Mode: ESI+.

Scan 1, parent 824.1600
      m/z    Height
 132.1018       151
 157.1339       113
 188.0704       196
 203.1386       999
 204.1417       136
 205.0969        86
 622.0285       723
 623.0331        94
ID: Small ions: 157.1339 C8H17N2O+, 132.1018 C6H14NO2+. RT 0.9 min.

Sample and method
Source given for the study: food metagenome
Mass spectrometer: maXis
Sample metadata: material: ground meat; strain: Empire brand, raised without antibiotics; extract: ethanol-water (19:1); method: C18 RP-UHPLC, positive ESI, maXis Impact
Project: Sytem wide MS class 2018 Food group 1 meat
